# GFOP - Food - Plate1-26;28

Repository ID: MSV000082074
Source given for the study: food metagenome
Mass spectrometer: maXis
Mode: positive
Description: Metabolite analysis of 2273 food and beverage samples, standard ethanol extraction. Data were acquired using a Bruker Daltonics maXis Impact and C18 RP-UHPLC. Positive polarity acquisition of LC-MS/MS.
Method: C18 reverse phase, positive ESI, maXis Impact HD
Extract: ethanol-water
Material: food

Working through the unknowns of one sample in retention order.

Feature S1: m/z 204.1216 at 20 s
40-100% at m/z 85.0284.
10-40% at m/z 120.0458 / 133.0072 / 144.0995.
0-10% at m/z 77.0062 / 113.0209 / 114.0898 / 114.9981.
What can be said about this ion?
The ion is C9H18NO4+. This scan alone may not settle the call. (p = 0.94).
Fragment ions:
- m/z 85.0284 C4H5O2+
- m/z 114.0898 C6H12NO+

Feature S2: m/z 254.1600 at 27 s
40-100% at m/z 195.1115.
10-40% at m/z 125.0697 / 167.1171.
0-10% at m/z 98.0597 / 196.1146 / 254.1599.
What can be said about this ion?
[M+H]+ of C11H19N5O2; a weak lead is Verpacamide A, NC(N)=NCCCC1NC(=O)C2CCCN2C1=O or something close to it. Likely class: Carboxylic acids and derivatives. (p = 0.68).
Ranked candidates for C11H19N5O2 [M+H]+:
- Verpacamide A, NC(N)=NCCCC1NC(=O)C2CCCN2C1=O (68%)
- something else (32%)
Fragment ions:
- m/z 98.0597 C5H8NO+
- m/z 125.0697 C6H9N2O+
- m/z 167.1171 C9H15N2O+
- m/z 195.1115 C10H15N2O2+
- m/z 254.1599 C11H20N5O2+ precursor

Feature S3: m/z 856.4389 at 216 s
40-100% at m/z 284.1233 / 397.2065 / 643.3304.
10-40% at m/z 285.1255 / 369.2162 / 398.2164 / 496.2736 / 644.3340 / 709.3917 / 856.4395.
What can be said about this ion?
Likely formula C37H61N9O14 ([M+H]+, ion C37H62N9O14+). Likely class: Carboxylic acids and derivatives. (p = 0.83).
Ranked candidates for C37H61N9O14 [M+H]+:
- CCC(C)C(NC(=O)C(CCC(=O)O)NC(=O)CNC(=O)C1CCCN1C(=O)C(NC(=O)C(N)CC(N)=O)C(C)C)C(=O)NC(C(=O)NC(CCC(=O)O)C(=O)O)C(C)C (in silico) (7%)
- CC(C)CC(NC(=O)C(CCC(=O)O)NC(=O)CNC(=O)C1CCCN1C(=O)C(NC(=O)C(N)CC(N)=O)C(C)C)C(=O)NC(C(=O)NC(CCC(=O)O)C(=O)O)C(C)C (in silico) (4%)
- something else (89%)

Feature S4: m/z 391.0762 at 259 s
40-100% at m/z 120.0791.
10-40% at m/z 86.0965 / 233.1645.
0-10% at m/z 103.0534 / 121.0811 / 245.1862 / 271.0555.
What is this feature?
Not annotated.

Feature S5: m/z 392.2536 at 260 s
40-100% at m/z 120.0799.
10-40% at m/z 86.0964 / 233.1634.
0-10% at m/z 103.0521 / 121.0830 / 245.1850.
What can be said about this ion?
[M+H]+ of C21H33N3O4; a weak lead is Phe-Leu-Ile, CCC(C)C(NC(=O)C(CC(C)C)NC(=O)C(N)Cc1ccccc1)C(=O)O or something close to it. Likely class: Polypeptides. (p = 0.53).
Fragment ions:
- m/z 86.0964 C5H12N+
- m/z 120.0799 C8H10N+
- m/z 233.1634 C14H21N2O+
- m/z 245.1850 C12H25N2O3+

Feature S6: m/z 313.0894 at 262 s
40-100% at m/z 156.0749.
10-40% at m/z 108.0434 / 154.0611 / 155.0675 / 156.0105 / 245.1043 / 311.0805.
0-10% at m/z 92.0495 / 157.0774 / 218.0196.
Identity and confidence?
Tentative composition C12H18NaO8+. This scan alone may not settle the call. (p = 0.73).
Ranked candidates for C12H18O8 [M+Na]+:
- 2-(3-acetyloxypropanoyloxy)ethyl 3-acetyloxypropanoate, CC(=O)OCCC(=O)OCCOC(=O)CCOC(C)=O (10%)
- COC(=O)CCC(=O)OCCOC(=O)CCC(=O)OC (8%)
- something else (82%)
Fragment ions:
- m/z 155.0675 C6H12NaO3+

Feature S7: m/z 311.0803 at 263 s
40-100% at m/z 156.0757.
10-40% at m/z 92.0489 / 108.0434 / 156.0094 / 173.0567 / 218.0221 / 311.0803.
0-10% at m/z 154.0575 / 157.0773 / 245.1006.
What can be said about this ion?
[M+H]+ of C12H14N4O4S, probably Sulfadimethoxine, COc1cc(NS(=O)(=O)c2ccc(N)cc2)nc(OC)n1. Likely class: Benzene and substituted derivatives. (p = 0.78).
Ranked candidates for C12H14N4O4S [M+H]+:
- Sulfadimethoxine, COc1cc(NS(=O)(=O)c2ccc(N)cc2)nc(OC)n1 (78%)
- sulphamoprine, COc1cc(OC)nc(NS(=O)(=O)c2ccc(N)cc2)n1 (9%)
- Sulfadoxine, COc1ncnc(NS(=O)(=O)c2ccc(N)cc2)c1OC (5%)
- something else (8%)
Fragment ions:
- m/z 92.0489 C6H6N+ (piece *c1ccc(N)cc1)
- m/z 108.0434 C6H6NO+
- m/z 156.0094 C6H6NO2S+ (piece *S(=O)(=O)c1ccc(N)cc1)
- m/z 156.0757 C6H10N3O2+ (piece *Nc1cc(OC)nc(OC)n1)
- m/z 218.0221 C6H8N3O4S+ (piece *S(=O)(=O)Nc1cc(OC)nc(OC)n1)
- m/z 245.1006 C12H13N4O2+
- m/z 311.0803 C12H15N4O4S+ precursor

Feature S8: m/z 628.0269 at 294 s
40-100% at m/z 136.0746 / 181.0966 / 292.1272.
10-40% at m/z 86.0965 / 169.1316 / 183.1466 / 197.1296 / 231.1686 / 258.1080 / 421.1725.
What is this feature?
Unassigned.

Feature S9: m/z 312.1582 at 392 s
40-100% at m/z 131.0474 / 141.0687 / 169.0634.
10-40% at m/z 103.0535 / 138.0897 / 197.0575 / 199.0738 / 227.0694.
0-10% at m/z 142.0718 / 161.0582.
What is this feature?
[M+H]+ of C19H21NO3, probably Piperettine, O=C(C=CC=CC=Cc1ccc2c(c1)OCO2)N1CCCCC1. Likely class: Benzodioxoles. (p = 0.71).
Ranked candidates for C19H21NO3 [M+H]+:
- Piperettine, O=C(C=CC=CC=Cc1ccc2c(c1)OCO2)N1CCCCC1 (71%)
- something else (29%)
Fragment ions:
- m/z 103.0535 C8H7+
- m/z 131.0474 C9H7O+
- m/z 138.0897 C8H12NO+ (piece *C=CC(=O)N1CCCCC1)
- m/z 141.0687 C11H9+
- m/z 161.0582 C10H9O2+
- m/z 169.0634 C12H9O+
- m/z 197.0575 C13H9O2+
- m/z 199.0738 C13H11O2+ (piece *C=CC=CC=Cc1ccc2c(c1)OCO2)
- m/z 227.0694 C14H11O3+ (piece *C(=O)C=CC=CC=Cc1ccc2c(c1)OCO2)

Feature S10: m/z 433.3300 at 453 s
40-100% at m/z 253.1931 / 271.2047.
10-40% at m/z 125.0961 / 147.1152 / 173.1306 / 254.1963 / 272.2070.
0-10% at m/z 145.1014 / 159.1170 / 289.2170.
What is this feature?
[M+H]+ of C27H44O4; a weak lead is Gitogenin, CC1CCC2(OC1)OC1CC3C4CCC5CC(O)C(O)CC5(C)C4CCC3(C)C1C2C or something close to it. (p = 0.51).
Ranked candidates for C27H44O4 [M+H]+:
- Gitogenin, CC1CCC2(OC1)OC1CC3C4CCC5CC(O)C(O)CC5(C)C4CCC3(C)C1C2C (22%)
- Rockogenin, CC1CCC2(OC1)OC1CC3C4CCC5CC(O)CCC5(C)C4CC(O)C3(C)C1C2C (7%)
- Chlorogenin, CC1CCC2(OC1)OC1CC3C4CC(O)C5CC(O)CCC5(C)C4CCC3(C)C1C2C (5%)
- 5beta-spirostan-1beta,3alpha-diol, CC1CCC2(OC1)OC1CC3C4CCC5CC(O)CC(O)C5(C)C4CCC3(C)C1C2C (4%)
- something else (62%)
Fragment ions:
- m/z 125.0961 C8H13O+
- m/z 145.1014 C11H13+
- m/z 147.1152 C11H15+
- m/z 159.1170 C12H15+
- m/z 173.1306 C13H17+
- m/z 271.2047 C19H27O+

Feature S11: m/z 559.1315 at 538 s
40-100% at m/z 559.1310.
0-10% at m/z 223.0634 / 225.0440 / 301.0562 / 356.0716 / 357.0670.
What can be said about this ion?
Reads as siloxane background ion. This scan alone may not settle the call. (p = 0.93)

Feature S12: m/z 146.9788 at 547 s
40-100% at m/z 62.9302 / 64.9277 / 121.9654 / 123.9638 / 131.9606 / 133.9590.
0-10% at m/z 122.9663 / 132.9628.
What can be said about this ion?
Reads as inorganic or metal-containing ion. (p = 0.80)

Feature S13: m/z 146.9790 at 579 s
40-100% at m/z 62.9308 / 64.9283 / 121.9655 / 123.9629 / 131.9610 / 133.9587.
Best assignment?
Reads as inorganic or metal-containing ion. (p = 0.80)

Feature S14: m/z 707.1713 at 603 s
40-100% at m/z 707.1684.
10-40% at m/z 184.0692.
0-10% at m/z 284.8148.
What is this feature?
Reads as siloxane background ion. This scan alone may not settle the call. (p = 0.93)

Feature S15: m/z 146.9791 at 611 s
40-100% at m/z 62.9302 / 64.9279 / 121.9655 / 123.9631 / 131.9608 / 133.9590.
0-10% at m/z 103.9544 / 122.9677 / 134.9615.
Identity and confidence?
Reads as inorganic or metal-containing ion. (p = 0.80)
